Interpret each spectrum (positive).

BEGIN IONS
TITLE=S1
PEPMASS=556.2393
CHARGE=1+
119.049 13 C8H7O+
131.049 62 C9H7O+
137.060 63 C8H9O2+
147.043 10 C9H7O2+
151.075 25 C9H11O2+
161.060 100 C10H9O2+
163.075 76 C10H11O2+
165.054 7 C9H9O3+
175.075 23 C11H11O2+
179.070 41 C10H11O3+
187.075 15 C12H11O2+
193.086 7 C11H13O3+
205.086 13 C12H13O3+
279.101 7 C18H15O3+
309.111 11
311.128 18
323.127 8
341.138 10
END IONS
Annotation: Tentatively COc1cc(C(OC2OC(CO)C(O)C(O)C2O)C(CO)Oc2ccc(C=CCO)cc2OC)ccc1O or a related isomer (C26H34O12, [M+NH4]+). Elutes at 204 s.
Candidates for C26H34O12 [M+NH4]+, with the chance of each: Citrusin A, COc1cc(C=CCO)ccc1OC(CO)C(O)c1ccc(OC2OC(CO)C(O)C(O)C2O)c(OC)c1 0.30 | COc1ccc(C(OC2OC(CO)C(O)C(O)C2O)C(CO)Oc2ccc(C=CCO)cc2OC)cc1O 0.13 | COc1cc(C(OC2OC(CO)C(O)C(O)C2O)C(CO)Oc2ccc(C=CCO)cc2OC)ccc1O 0.11 | COc1cc(C(O)C(CO)Oc2ccc(C=CCOC3OC(CO)C(O)C(O)C3O)cc2OC)ccc1O 0.07 | COc1cc(C(O)C(COC2OC(CO)C(O)C(O)C2O)Oc2ccc(C=CCO)cc2OC)ccc1O 0.07 | not listed 0.32

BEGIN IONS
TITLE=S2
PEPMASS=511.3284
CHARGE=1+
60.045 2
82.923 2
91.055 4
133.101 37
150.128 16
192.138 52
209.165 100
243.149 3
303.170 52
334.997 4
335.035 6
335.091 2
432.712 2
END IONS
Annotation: By mass alone: 150.128 C10H16N+, 133.101 C10H13+. Formula candidates: C29H43N4O4+ (score 0.11, explains 79%). Elutes at 119 s.

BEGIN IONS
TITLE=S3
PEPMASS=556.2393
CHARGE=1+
119.050 13 C8H7O+
131.049 68 C9H7O+
133.066 8 C9H9O+
137.060 58 C8H9O2+
147.044 10 C9H7O2+
151.076 20 C9H11O2+
161.060 100 C10H9O2+
162.068 6
163.075 69 C10H11O2+
175.075 21 C11H11O2+
179.070 36 C10H11O3+
187.075 14 C12H11O2+
193.090 6
205.086 20 C12H13O3+
291.103 9 C19H15O3+
309.112 15
311.128 24
341.138 7
END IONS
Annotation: Tentatively COc1cc(C(OC2OC(CO)C(O)C(O)C2O)C(CO)Oc2ccc(C=CCO)cc2OC)ccc1O or a related isomer (C26H34O12, [M+NH4]+). Elutes at 197 s.
Candidates for C26H34O12 [M+NH4]+, with the chance of each: Citrusin A, COc1cc(C=CCO)ccc1OC(CO)C(O)c1ccc(OC2OC(CO)C(O)C(O)C2O)c(OC)c1 0.30 | COc1ccc(C(OC2OC(CO)C(O)C(O)C2O)C(CO)Oc2ccc(C=CCO)cc2OC)cc1O 0.13 | COc1cc(C(OC2OC(CO)C(O)C(O)C2O)C(CO)Oc2ccc(C=CCO)cc2OC)ccc1O 0.11 | COc1cc(C(O)C(CO)Oc2ccc(C=CCOC3OC(CO)C(O)C(O)C3O)cc2OC)ccc1O 0.07 | COc1cc(C(O)C(COC2OC(CO)C(O)C(O)C2O)Oc2ccc(C=CCO)cc2OC)ccc1O 0.07 | not listed 0.32

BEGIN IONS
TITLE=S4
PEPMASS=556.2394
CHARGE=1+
119.049 15 C8H7O+
131.049 56 C9H7O+
133.065 8 C9H9O+
137.060 70 C8H9O2+
147.044 15 C9H7O2+
151.076 25 C9H11O2+
161.060 100 C10H9O2+
163.075 84 C10H11O2+
165.055 9 C9H9O3+
175.075 20 C11H11O2+
179.070 40 C10H11O3+
187.075 23 C12H11O2+
205.086 21 C12H13O3+
279.103 10
309.112 12
311.128 25
329.140 9
341.137 12
END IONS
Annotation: Tentatively COc1cc(C(OC2OC(CO)C(O)C(O)C2O)C(CO)Oc2ccc(C=CCO)cc2OC)ccc1O or a related isomer (C26H34O12, [M+NH4]+). Elutes at 199 s.
Candidates for C26H34O12 [M+NH4]+, with the chance of each: Citrusin A, COc1cc(C=CCO)ccc1OC(CO)C(O)c1ccc(OC2OC(CO)C(O)C(O)C2O)c(OC)c1 0.30 | COc1ccc(C(OC2OC(CO)C(O)C(O)C2O)C(CO)Oc2ccc(C=CCO)cc2OC)cc1O 0.13 | COc1cc(C(OC2OC(CO)C(O)C(O)C2O)C(CO)Oc2ccc(C=CCO)cc2OC)ccc1O 0.11 | COc1cc(C(O)C(CO)Oc2ccc(C=CCOC3OC(CO)C(O)C(O)C3O)cc2OC)ccc1O 0.07 | COc1cc(C(O)C(COC2OC(CO)C(O)C(O)C2O)Oc2ccc(C=CCO)cc2OC)ccc1O 0.07 | not listed 0.32

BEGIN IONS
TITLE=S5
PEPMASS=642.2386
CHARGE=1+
137.023 8 C7H5O3+
162.981 2
179.034 3
199.075 3
201.143 3
225.065 3
227.070 13 C14H11O3+
255.066 15 C15H11O4+
273.076 100 C15H13O5+
332.082 3
480.046 6
END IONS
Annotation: C29H40NO15+; most likely C29H36O15 as [M+NH4]+. No structure assigned. Elutes at 184 s.

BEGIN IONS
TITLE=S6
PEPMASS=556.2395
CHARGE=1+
119.049 15 C8H7O+
131.049 67 C9H7O+
137.060 67 C8H9O2+
147.044 11 C9H7O2+
151.075 29 C9H11O2+
161.060 100 C10H9O2+
163.075 82 C10H11O2+
175.075 21 C11H11O2+
179.071 47 C10H11O3+
187.076 14 C12H11O2+
205.086 13 C12H13O3+
279.102 13 C18H15O3+
309.112 12
311.128 25
323.128 11
329.137 10
334.931 10
341.138 15
END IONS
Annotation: Tentatively COc1cc(C(OC2OC(CO)C(O)C(O)C2O)C(CO)Oc2ccc(C=CCO)cc2OC)ccc1O or a related isomer (C26H34O12, [M+NH4]+). Elutes at 198 s.
Candidates for C26H34O12 [M+NH4]+, with the chance of each: Citrusin A, COc1cc(C=CCO)ccc1OC(CO)C(O)c1ccc(OC2OC(CO)C(O)C(O)C2O)c(OC)c1 0.30 | COc1ccc(C(OC2OC(CO)C(O)C(O)C2O)C(CO)Oc2ccc(C=CCO)cc2OC)cc1O 0.13 | COc1cc(C(OC2OC(CO)C(O)C(O)C2O)C(CO)Oc2ccc(C=CCO)cc2OC)ccc1O 0.11 | COc1cc(C(O)C(CO)Oc2ccc(C=CCOC3OC(CO)C(O)C(O)C3O)cc2OC)ccc1O 0.07 | COc1cc(C(O)C(COC2OC(CO)C(O)C(O)C2O)Oc2ccc(C=CCO)cc2OC)ccc1O 0.07 | not listed 0.32

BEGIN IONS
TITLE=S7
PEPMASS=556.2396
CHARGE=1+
119.050 15 C8H7O+
131.049 67 C9H7O+
137.060 60 C8H9O2+
147.044 16 C9H7O2+
149.060 9 C9H9O2+
151.076 23 C9H11O2+
161.060 100 C10H9O2+
163.075 78 C10H11O2+
175.075 20 C11H11O2+
179.070 41 C10H11O3+
187.075 15 C12H11O2+
193.086 9 C11H13O3+
205.086 21 C12H13O3+
291.101 8 C19H15O3+
309.111 14
311.128 27
323.128 7
341.139 12
END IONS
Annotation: Tentatively COc1cc(C(OC2OC(CO)C(O)C(O)C2O)C(CO)Oc2ccc(C=CCO)cc2OC)ccc1O or a related isomer (C26H34O12, [M+NH4]+). Elutes at 201 s.
Candidates for C26H34O12 [M+NH4]+, with the chance of each: Citrusin A, COc1cc(C=CCO)ccc1OC(CO)C(O)c1ccc(OC2OC(CO)C(O)C(O)C2O)c(OC)c1 0.30 | COc1ccc(C(OC2OC(CO)C(O)C(O)C2O)C(CO)Oc2ccc(C=CCO)cc2OC)cc1O 0.13 | COc1cc(C(OC2OC(CO)C(O)C(O)C2O)C(CO)Oc2ccc(C=CCO)cc2OC)ccc1O 0.11 | COc1cc(C(O)C(CO)Oc2ccc(C=CCOC3OC(CO)C(O)C(O)C3O)cc2OC)ccc1O 0.07 | COc1cc(C(O)C(COC2OC(CO)C(O)C(O)C2O)Oc2ccc(C=CCO)cc2OC)ccc1O 0.07 | not listed 0.32

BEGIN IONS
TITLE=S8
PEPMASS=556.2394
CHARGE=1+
119.049 15 C8H7O+
131.049 62 C9H7O+
137.060 51 C8H9O2+
147.044 10 C9H7O2+
149.060 8 C9H9O2+
151.075 17 C9H11O2+
161.060 100 C10H9O2+
163.075 61 C10H11O2+
165.055 7 C9H9O3+
175.075 19 C11H11O2+
179.070 36 C10H11O3+
187.076 14 C12H11O2+
193.086 6 C11H13O3+
205.086 20 C12H13O3+
279.102 8 C18H15O3+
309.112 10
311.128 18
341.139 12
END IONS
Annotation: Tentatively COc1cc(C(OC2OC(CO)C(O)C(O)C2O)C(CO)Oc2ccc(C=CCO)cc2OC)ccc1O or a related isomer (C26H34O12, [M+NH4]+). Elutes at 200 s.
Candidates for C26H34O12 [M+NH4]+, with the chance of each: Citrusin A, COc1cc(C=CCO)ccc1OC(CO)C(O)c1ccc(OC2OC(CO)C(O)C(O)C2O)c(OC)c1 0.30 | COc1ccc(C(OC2OC(CO)C(O)C(O)C2O)C(CO)Oc2ccc(C=CCO)cc2OC)cc1O 0.13 | COc1cc(C(OC2OC(CO)C(O)C(O)C2O)C(CO)Oc2ccc(C=CCO)cc2OC)ccc1O 0.11 | COc1cc(C(O)C(CO)Oc2ccc(C=CCOC3OC(CO)C(O)C(O)C3O)cc2OC)ccc1O 0.07 | COc1cc(C(O)C(COC2OC(CO)C(O)C(O)C2O)Oc2ccc(C=CCO)cc2OC)ccc1O 0.07 | not listed 0.32

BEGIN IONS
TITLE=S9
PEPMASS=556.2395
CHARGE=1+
119.050 12 C8H7O+
131.049 66 C9H7O+
137.060 62 C8H9O2+
147.044 11 C9H7O2+
151.075 23 C9H11O2+
161.060 100 C10H9O2+
163.075 80 C10H11O2+
175.075 21 C11H11O2+
179.070 44 C10H11O3+
187.075 16 C12H11O2+
205.086 17 C12H13O3+
279.102 9 C18H15O3+
291.103 8 C19H15O3+
309.112 8
311.128 25
323.128 7
334.950 10
341.140 11
END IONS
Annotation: Tentatively COc1cc(C(OC2OC(CO)C(O)C(O)C2O)C(CO)Oc2ccc(C=CCO)cc2OC)ccc1O or a related isomer (C26H34O12, [M+NH4]+). Elutes at 202 s.
Candidates for C26H34O12 [M+NH4]+, with the chance of each: Citrusin A, COc1cc(C=CCO)ccc1OC(CO)C(O)c1ccc(OC2OC(CO)C(O)C(O)C2O)c(OC)c1 0.30 | COc1ccc(C(OC2OC(CO)C(O)C(O)C2O)C(CO)Oc2ccc(C=CCO)cc2OC)cc1O 0.13 | COc1cc(C(OC2OC(CO)C(O)C(O)C2O)C(CO)Oc2ccc(C=CCO)cc2OC)ccc1O 0.11 | COc1cc(C(O)C(CO)Oc2ccc(C=CCOC3OC(CO)C(O)C(O)C3O)cc2OC)ccc1O 0.07 | COc1cc(C(O)C(COC2OC(CO)C(O)C(O)C2O)Oc2ccc(C=CCO)cc2OC)ccc1O 0.07 | not listed 0.32

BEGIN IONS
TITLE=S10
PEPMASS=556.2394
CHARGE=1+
119.049 12 C8H7O+
131.049 74 C9H7O+
133.065 7 C9H9O+
137.060 66 C8H9O2+
147.044 14 C9H7O2+
151.075 23 C9H11O2+
161.060 100 C10H9O2+
163.075 82 C10H11O2+
165.055 8 C9H9O3+
175.075 25 C11H11O2+
179.070 48 C10H11O3+
187.075 15 C12H11O2+
205.086 21 C12H13O3+
279.102 8 C18H15O3+
309.113 12
311.127 23
329.138 7 C19H21O5+
341.140 9
END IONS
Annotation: Tentatively COc1cc(C(OC2OC(CO)C(O)C(O)C2O)C(CO)Oc2ccc(C=CCO)cc2OC)ccc1O or a related isomer (C26H34O12, [M+NH4]+). Elutes at 205 s.
Candidates for C26H34O12 [M+NH4]+, with the chance of each: Citrusin A, COc1cc(C=CCO)ccc1OC(CO)C(O)c1ccc(OC2OC(CO)C(O)C(O)C2O)c(OC)c1 0.30 | COc1ccc(C(OC2OC(CO)C(O)C(O)C2O)C(CO)Oc2ccc(C=CCO)cc2OC)cc1O 0.13 | COc1cc(C(OC2OC(CO)C(O)C(O)C2O)C(CO)Oc2ccc(C=CCO)cc2OC)ccc1O 0.11 | COc1cc(C(O)C(CO)Oc2ccc(C=CCOC3OC(CO)C(O)C(O)C3O)cc2OC)ccc1O 0.07 | COc1cc(C(O)C(COC2OC(CO)C(O)C(O)C2O)Oc2ccc(C=CCO)cc2OC)ccc1O 0.07 | not listed 0.32

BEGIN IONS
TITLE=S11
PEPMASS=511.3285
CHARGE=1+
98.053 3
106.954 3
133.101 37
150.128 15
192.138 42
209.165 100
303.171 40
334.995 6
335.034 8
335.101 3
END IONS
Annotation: By mass alone: 150.128 C10H16N+, 133.101 C10H13+. Formula candidates: C29H43N4O4+ (score 0.09, explains 76%). Elutes at 120 s.

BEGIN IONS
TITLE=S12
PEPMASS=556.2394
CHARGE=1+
119.050 15 C8H7O+
131.049 71 C9H7O+
137.060 66 C8H9O2+
147.044 12 C9H7O2+
151.075 27 C9H11O2+
161.060 100 C10H9O2+
163.075 75 C10H11O2+
175.075 23 C11H11O2+
179.070 40 C10H11O3+
187.075 16 C12H11O2+
205.086 18 C12H13O3+
235.097 8 C13H15O4+
279.101 9 C18H15O3+
291.101 7 C19H15O3+
309.112 15
311.127 24
329.139 7 C19H21O5+
341.137 13
END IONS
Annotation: Tentatively COc1cc(C(OC2OC(CO)C(O)C(O)C2O)C(CO)Oc2ccc(C=CCO)cc2OC)ccc1O or a related isomer (C26H34O12, [M+NH4]+). Elutes at 204 s.
Candidates for C26H34O12 [M+NH4]+, with the chance of each: Citrusin A, COc1cc(C=CCO)ccc1OC(CO)C(O)c1ccc(OC2OC(CO)C(O)C(O)C2O)c(OC)c1 0.30 | COc1ccc(C(OC2OC(CO)C(O)C(O)C2O)C(CO)Oc2ccc(C=CCO)cc2OC)cc1O 0.13 | COc1cc(C(OC2OC(CO)C(O)C(O)C2O)C(CO)Oc2ccc(C=CCO)cc2OC)ccc1O 0.11 | COc1cc(C(O)C(CO)Oc2ccc(C=CCOC3OC(CO)C(O)C(O)C3O)cc2OC)ccc1O 0.07 | COc1cc(C(O)C(COC2OC(CO)C(O)C(O)C2O)Oc2ccc(C=CCO)cc2OC)ccc1O 0.07 | not listed 0.32

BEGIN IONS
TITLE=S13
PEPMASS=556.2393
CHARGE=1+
119.049 13 C8H7O+
131.049 73 C9H7O+
137.060 59 C8H9O2+
147.044 11 C9H7O2+
151.075 25 C9H11O2+
161.060 100 C10H9O2+
163.075 84 C10H11O2+
165.055 10 C9H9O3+
175.075 23 C11H11O2+
179.070 45 C10H11O3+
187.076 19 C12H11O2+
193.086 7 C11H13O3+
205.086 18 C12H13O3+
291.101 10 C19H15O3+
309.111 13
311.128 24
323.128 7
341.138 12
END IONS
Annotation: Tentatively COc1cc(C(OC2OC(CO)C(O)C(O)C2O)C(CO)Oc2ccc(C=CCO)cc2OC)ccc1O or a related isomer (C26H34O12, [M+NH4]+). Elutes at 206 s.
Candidates for C26H34O12 [M+NH4]+, with the chance of each: Citrusin A, COc1cc(C=CCO)ccc1OC(CO)C(O)c1ccc(OC2OC(CO)C(O)C(O)C2O)c(OC)c1 0.30 | COc1ccc(C(OC2OC(CO)C(O)C(O)C2O)C(CO)Oc2ccc(C=CCO)cc2OC)cc1O 0.13 | COc1cc(C(OC2OC(CO)C(O)C(O)C2O)C(CO)Oc2ccc(C=CCO)cc2OC)ccc1O 0.11 | COc1cc(C(O)C(CO)Oc2ccc(C=CCOC3OC(CO)C(O)C(O)C3O)cc2OC)ccc1O 0.07 | COc1cc(C(O)C(COC2OC(CO)C(O)C(O)C2O)Oc2ccc(C=CCO)cc2OC)ccc1O 0.07 | not listed 0.32

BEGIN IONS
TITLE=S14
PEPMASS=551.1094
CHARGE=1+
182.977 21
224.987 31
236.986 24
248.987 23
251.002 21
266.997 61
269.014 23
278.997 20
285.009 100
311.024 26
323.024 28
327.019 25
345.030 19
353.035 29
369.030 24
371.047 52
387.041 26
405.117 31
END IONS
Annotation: Losses from the precursor: C6H12O6 to 371.047. Elutes at 114 s.

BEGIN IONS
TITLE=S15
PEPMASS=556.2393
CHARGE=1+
119.049 11 C8H7O+
131.049 71 C9H7O+
133.065 6 C9H9O+
137.060 53 C8H9O2+
147.044 11 C9H7O2+
149.060 8 C9H9O2+
151.075 24 C9H11O2+
161.060 100 C10H9O2+
163.075 67 C10H11O2+
175.075 24 C11H11O2+
179.070 38 C10H11O3+
187.076 16 C12H11O2+
205.086 14 C12H13O3+
291.101 9
309.112 9
311.128 20
323.130 7
341.140 11
END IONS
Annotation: Tentatively COc1cc(C(OC2OC(CO)C(O)C(O)C2O)C(CO)Oc2ccc(C=CCO)cc2OC)ccc1O or a related isomer (C26H34O12, [M+NH4]+). Elutes at 203 s.
Candidates for C26H34O12 [M+NH4]+, with the chance of each: Citrusin A, COc1cc(C=CCO)ccc1OC(CO)C(O)c1ccc(OC2OC(CO)C(O)C(O)C2O)c(OC)c1 0.30 | COc1ccc(C(OC2OC(CO)C(O)C(O)C2O)C(CO)Oc2ccc(C=CCO)cc2OC)cc1O 0.13 | COc1cc(C(OC2OC(CO)C(O)C(O)C2O)C(CO)Oc2ccc(C=CCO)cc2OC)ccc1O 0.11 | COc1cc(C(O)C(CO)Oc2ccc(C=CCOC3OC(CO)C(O)C(O)C3O)cc2OC)ccc1O 0.07 | COc1cc(C(O)C(COC2OC(CO)C(O)C(O)C2O)Oc2ccc(C=CCO)cc2OC)ccc1O 0.07 | not listed 0.32

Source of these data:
Source: Baptisia tinctoria
Instrument: Orbitrap Fusion
Setting: botanical garden, adult live plants
Material: stem
Dataset: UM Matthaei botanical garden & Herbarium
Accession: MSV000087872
